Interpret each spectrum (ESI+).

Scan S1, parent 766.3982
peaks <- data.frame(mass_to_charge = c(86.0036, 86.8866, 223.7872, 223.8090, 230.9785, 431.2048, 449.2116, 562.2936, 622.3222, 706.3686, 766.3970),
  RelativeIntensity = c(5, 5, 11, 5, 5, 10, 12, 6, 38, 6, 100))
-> [M+Na]+ of C37H61NO14; a weak lead is COC1C(OC(C)=O)CC(=O)OC(C)CC=CC=CC(O)C(C)CC(CC=O)C1OC1OC(C)C(OC2CC(C)(O)C(O)C(C)O2)C(N(C)C)C1O or something close to it. Confidence 0.52. Retention time: 4.8 min.
Peaks:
- 766.3970 precursor
- 431.2048 C22H32NaO7+
Possible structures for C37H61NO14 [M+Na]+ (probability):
- COC1C(OC(C)=O)CC(=O)OC(C)CC=CC=CC(O)C(C)CC(CC=O)C1OC1OC(C)C(OC2CC(C)(O)C(O)C(C)O2)C(N(C)C)C1O, p=0.43
- COC1C(O)CC(=O)OC(C)CC=CC=CC(OC(C)=O)C(C)CC(CC=O)C1OC1OC(C)C(OC2CC(C)(O)C(O)C(C)O2)C(N(C)C)C1O, p=0.16
- COC1C(OC(C)=O)CC(=O)OC(C)CC=CC=CC(O)C(C)CC(C(C)=O)C1OC1OC(C)C(OC2CC(C)(O)C(O)C(C)O2)C(N(C)C)C1O, p=0.03
- none of these, p=0.38

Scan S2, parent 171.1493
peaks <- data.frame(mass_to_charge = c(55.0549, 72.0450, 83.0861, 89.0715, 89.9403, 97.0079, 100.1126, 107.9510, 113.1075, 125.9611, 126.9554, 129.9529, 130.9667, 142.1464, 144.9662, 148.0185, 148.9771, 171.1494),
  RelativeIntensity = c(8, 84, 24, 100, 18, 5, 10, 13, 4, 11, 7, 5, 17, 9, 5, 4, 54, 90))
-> Ion C9H19N2O+, likely [M+H]+ of C9H18N2O; structure open. Confidence 0.87. Retention time: 4.9 min.
Peaks:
- 171.1494 precursor
- 113.1075 C6H13N2+ (C3H6O lost)
- 100.1126 C6H14N+ (C3H5NO lost)
- 89.0715 C3H9N2O+ (C6H10 lost)
- 83.0861 C6H11+ (C3H8N2O lost)
- 72.0450 C3H6NO+ (C6H13N lost)
- 55.0549 C4H7+ (C5H12N2O lost)
Possible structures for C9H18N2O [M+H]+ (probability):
- 3-Cyclohexyl-1,1-dimethylurea, CN(C)C(=O)NC1CCCCC1, p=0.49
- none of these, p=0.51

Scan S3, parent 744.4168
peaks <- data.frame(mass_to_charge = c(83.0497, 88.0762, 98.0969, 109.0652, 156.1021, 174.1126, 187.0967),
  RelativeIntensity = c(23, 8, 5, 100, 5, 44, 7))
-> Tentatively Leucomycin A9, COC1C(O)CC(=O)OC(C)CC=CC=CC(O)C(C)CC(CC=O)C1OC1OC(C)C(OC2CC(C)(O)C(OC(C)=O)C(C)O2)C(N(C)C)C1O (C37H61NO14, [M+H]+). Class: Organooxygen compounds. Confidence 0.69. Retention time: 5.0 min.
Peaks:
- 187.0967 C9H15O4+
- 174.1126 C8H16NO3+
- 156.1021 C8H14NO2+
- 109.0652 C7H9O+
- 98.0969 C6H12N+
- 88.0762 C4H10NO+
- 83.0497 C5H7O+
Possible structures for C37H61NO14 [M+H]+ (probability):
- Leucomycin A9, COC1C(O)CC(=O)OC(C)CC=CC=CC(O)C(C)CC(CC=O)C1OC1OC(C)C(OC2CC(C)(O)C(OC(C)=O)C(C)O2)C(N(C)C)C1O, p=0.69
- COC1C(OC(C)=O)CC(=O)OC(C)CC=CC=CC(O)C(C)CC(CC=O)C1OC1OC(C)C(OC2CC(C)(O)C(O)C(C)O2)C(N(C)C)C1O, p=0.04
- none of these, p=0.27

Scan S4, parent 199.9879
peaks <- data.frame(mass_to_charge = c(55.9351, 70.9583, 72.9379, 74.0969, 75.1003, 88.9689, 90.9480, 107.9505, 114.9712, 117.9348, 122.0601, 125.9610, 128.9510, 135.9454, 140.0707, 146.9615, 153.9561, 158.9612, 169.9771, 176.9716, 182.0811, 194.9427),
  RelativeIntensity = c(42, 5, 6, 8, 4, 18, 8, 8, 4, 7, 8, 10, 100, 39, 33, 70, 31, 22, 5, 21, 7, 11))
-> Likely inorganic or metal-containing ion. Confidence 0.80. Retention time: 5.1 min.

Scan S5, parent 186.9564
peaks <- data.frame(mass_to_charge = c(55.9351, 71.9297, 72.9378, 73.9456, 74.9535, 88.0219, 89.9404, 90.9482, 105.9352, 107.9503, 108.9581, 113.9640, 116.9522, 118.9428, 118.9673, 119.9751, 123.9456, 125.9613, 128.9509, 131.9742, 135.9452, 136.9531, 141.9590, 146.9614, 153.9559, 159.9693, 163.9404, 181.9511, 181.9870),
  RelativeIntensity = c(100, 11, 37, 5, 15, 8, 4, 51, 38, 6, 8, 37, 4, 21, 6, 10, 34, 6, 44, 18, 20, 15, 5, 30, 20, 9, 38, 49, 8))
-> Likely inorganic or metal-containing ion. Confidence 0.80. Retention time: 4.7 min.

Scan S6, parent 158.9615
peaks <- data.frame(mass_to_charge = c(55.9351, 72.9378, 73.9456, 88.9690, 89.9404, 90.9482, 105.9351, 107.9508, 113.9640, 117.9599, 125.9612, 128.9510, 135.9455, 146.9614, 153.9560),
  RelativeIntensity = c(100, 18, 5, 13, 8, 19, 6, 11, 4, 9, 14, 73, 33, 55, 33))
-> Likely inorganic or metal-containing ion. Confidence 0.80. Retention time: 5.1 min.

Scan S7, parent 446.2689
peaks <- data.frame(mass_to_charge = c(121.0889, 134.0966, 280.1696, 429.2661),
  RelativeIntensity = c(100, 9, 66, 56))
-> [M+H]+ of C29H35NO3; a weak lead is CN(C)c1ccc(C2CC3(C)C(CCC3(O)C#CCO)C3CCC4=CC(=O)CCC4=C23)cc1 or something close to it. Confidence 0.50. Retention time: 5.3 min.
Peaks:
- 429.2661 C29H35NO2+•
- 280.1696 C19H22NO+ (C10H14O2 lost)
- 134.0966 C9H12N+
- 121.0889 C8H11N+•
Possible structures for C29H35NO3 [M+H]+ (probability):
- CN(C)c1ccc(C2CC3(C)C(CCC3(O)C#CCO)C3CCC4=CC(=O)CCC4=C23)cc1, p=0.16
- CC#CC1(O)CCC2C3CCC4=CC(=O)CCC4=C3C(c3ccc([N+](C)(C)[O-])cc3)CC21C, p=0.13
- CC#CC1(O)CCC2C3CCC4=CC(=O)CCC4=C3C(c3ccc(N(C)C)cc3)OCC21C, p=0.05
- CC#CC1(O)OCCC2C3CCC4=CC(=O)CCC4=C3C(c3ccc(N(C)C)cc3)CC21C, p=0.03
- CN(C)c1ccc(C2CC3(C)C(CCC34CCC(=O)O4)C3CCC4=CC(=O)CCC4=C23)cc1, p=0.03
- none of these, p=0.60

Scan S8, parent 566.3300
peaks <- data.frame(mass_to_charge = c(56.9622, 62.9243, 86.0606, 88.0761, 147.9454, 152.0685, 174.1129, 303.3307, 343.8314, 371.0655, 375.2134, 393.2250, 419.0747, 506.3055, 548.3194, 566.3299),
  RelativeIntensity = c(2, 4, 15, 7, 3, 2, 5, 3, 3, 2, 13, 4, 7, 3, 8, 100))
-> Ion C28H49NNaO9+, likely [M+Na]+ of C28H49NO9; structure open. Confidence 0.80. Retention time: 4.8 min.
Peaks:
- 566.3299 precursor
- 548.3194 C28H47NNaO8+ (H2O lost)
- 393.2250 C20H34NaO6+ (C8H15NO3 lost)
- 174.1129 C8H16NO3+
- 152.0685 C6H11NNaO2+
- 88.0761 C4H10NO+
- 86.0606 C4H8NO+

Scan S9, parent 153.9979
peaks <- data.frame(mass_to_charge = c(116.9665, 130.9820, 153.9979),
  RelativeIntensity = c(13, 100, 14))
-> Likely inorganic or metal-containing ion. Confidence 0.80. Retention time: 5.0 min.

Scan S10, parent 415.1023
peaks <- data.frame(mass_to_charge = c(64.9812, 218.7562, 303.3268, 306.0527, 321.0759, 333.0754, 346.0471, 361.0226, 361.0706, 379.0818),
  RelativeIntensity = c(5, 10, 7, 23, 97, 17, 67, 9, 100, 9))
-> Likely Adriamycinone, COc1cccc2c1C(=O)c1c(O)c3c(c(O)c1C2=O)CC(O)(C(=O)CO)CC3O (C21H18O9, [M+H]+). Confidence 0.79. Retention time: 4.8 min.
Peaks:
- 379.0818 C21H15O7+ (2 H2O lost)
- 361.0706 C21H13O6+ (3 H2O lost)
- 333.0754 C20H13O5+ (CH6O4 lost)
- 321.0759 C19H13O5+ (C2H6O4 lost)
- 306.0527 C18H10O5+•
Possible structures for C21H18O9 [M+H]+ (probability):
- Adriamycinone, COc1cccc2c1C(=O)c1c(O)c3c(c(O)c1C2=O)CC(O)(C(=O)CO)CC3O, p=0.79
- none of these, p=0.21

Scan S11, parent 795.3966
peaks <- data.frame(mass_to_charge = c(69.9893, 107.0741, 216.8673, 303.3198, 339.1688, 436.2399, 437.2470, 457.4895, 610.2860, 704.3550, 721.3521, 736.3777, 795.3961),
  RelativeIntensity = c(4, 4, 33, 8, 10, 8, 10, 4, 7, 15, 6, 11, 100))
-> Tentative composition C45H55N4O9+. A better scan would help confirm this. Retention time: 4.9 min.

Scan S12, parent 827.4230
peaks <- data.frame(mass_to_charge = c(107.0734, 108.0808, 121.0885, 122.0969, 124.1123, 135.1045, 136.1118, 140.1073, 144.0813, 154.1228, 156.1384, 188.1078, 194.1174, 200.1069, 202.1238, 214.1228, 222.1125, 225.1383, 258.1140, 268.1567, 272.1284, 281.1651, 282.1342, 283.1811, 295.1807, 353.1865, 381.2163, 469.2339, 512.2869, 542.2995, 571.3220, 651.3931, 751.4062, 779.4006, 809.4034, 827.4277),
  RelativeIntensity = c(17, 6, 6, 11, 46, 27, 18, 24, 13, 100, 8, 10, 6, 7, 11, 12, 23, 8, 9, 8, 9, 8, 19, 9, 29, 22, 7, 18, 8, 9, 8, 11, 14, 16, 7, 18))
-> Ion C46H59N4O10+, likely [M+H]+ of C46H58N4O10; structure open. Confidence 0.86. Retention time: 5.1 min.
Peaks:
- 827.4277 precursor
- 779.4006 C45H55N4O8+ (CH4O2 lost)
- 751.4062 C44H55N4O7+ (C2H4O3 lost)
- 512.2869 C26H42NO9+
- 469.2339 C26H33N2O6+
- 353.1865 C21H25N2O3+
- 295.1807 C19H23N2O+
- 283.1811 C18H23N2O+
- 282.1342 C14H20NO5+
- 281.1651 C18H21N2O+
- 272.1284 C16H18NO3+
- 225.1383 C15H17N2+
- 222.1125 C12H16NO3+
- 214.1228 C14H16NO+
- 202.1238 C13H16NO+
- 200.1069 C13H14NO+
- 194.1174 C11H16NO2+
- 188.1078 C12H14NO+
- 156.1384 C9H18NO+
- 154.1228 C9H16NO+
- 144.0813 C10H10N+
- 140.1073 C8H14NO+
- 136.1118 C9H14N+
- 135.1045 C9H13N+•
- 124.1123 C8H14N+
- 122.0969 C8H12N+
- 108.0808 C7H10N+
- 107.0734 C7H9N+•
Possible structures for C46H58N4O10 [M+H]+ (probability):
- CCC1(O)CC2CN(CCc3c([nH]c4ccccc34)C(C(=O)OC)(c3cc4c(cc3OC)N(C)C3C(O)(C(=O)OC)C(OC(C)=O)C5(CC)C=CC[N+]6([O-])CCC43C56)C2)C1, p=0.10
- CCC1(O)CC2CC(C(=O)OC)(c3cc4c(cc3OC)N(C)C3C(O)(C(=O)OC)C(OC(C)=O)C5(CC)C=CCN6CCC43C65)c3[nH]c4ccccc4c3CC[N+]([O-])(C2)C1, p=0.07
- CCC1(O)CC2CN(CCc3c([nH]c4ccccc34)C(C(=O)OC)(c3cc4c(cc3OC)N(C)C3C(O)(C(=O)OC)C(OC(=O)CO)C5(CC)C=CCN6CCC43C65)C2)C1, p=0.07
- none of these, p=0.76

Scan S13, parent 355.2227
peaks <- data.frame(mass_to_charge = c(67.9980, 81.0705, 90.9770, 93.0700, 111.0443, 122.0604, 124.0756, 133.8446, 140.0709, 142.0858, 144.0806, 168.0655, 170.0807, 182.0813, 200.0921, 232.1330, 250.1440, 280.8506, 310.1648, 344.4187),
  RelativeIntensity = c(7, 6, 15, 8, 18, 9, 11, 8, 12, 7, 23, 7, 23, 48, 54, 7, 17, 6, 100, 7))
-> Losses from the precursor: C2H7N to 310.1648. Low-mass fragments fit 168.0655 C8H10NO3+, 144.0806 C10H10N+, 140.0709 C7H10NO2+, 124.0756 C7H10NO+, 122.0604 C7H8NO+, 111.0443 C6H7O2+, 93.0700 C7H9+. Tentative formulas, best first: C18H31N2O5+ (66% of fragment height). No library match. Retention time: 4.9 min.

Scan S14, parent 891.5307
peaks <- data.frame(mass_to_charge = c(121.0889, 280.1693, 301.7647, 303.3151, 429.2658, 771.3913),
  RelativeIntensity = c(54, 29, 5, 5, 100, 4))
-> Tentative composition C58H71N2O6+. Another ion of the same compound would help confirm this. Confidence 0.69. Retention time: 5.3 min.
Peaks:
- 429.2658 C29H35NO2+•
- 280.1693 C19H22NO+
- 121.0889 C8H11N+•

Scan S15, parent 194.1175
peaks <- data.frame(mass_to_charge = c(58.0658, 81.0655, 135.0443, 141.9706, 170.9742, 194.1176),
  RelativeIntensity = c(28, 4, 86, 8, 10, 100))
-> Tentatively (4-carboxyphenyl)methyl-trimethylazanium, C[N+](C)(C)Cc1ccc(C(=O)O)cc1 (C11H16NO2, [M]+). Confidence 0.56. Retention time: 4.7 min.
Peaks:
- 194.1176 precursor
- 135.0443 C8H7O2+ (C3H9N lost)
- 58.0658 C3H8N+ (C8H8O2 lost)
Possible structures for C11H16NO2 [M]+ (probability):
- (4-carboxyphenyl)methyl-trimethylazanium, C[N+](C)(C)Cc1ccc(C(=O)O)cc1, p=0.56
- (3-carboxyphenyl)methyl-trimethylazanium, C[N+](C)(C)Cc1cccc(C(=O)O)c1, p=0.06
- none of these, p=0.38

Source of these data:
Instrument: Q Exactive HF
Study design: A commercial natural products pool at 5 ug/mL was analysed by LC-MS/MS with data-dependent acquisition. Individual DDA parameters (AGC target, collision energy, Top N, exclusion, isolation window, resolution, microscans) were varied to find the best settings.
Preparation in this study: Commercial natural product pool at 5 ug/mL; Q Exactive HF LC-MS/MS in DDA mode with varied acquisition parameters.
Sample metadata: method: DDA, AGC target 1E5; dose: 5 ug/mL; material: commercial natural products pool
Title: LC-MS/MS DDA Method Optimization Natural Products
Tags: Natural compounds, Parameters, DDA
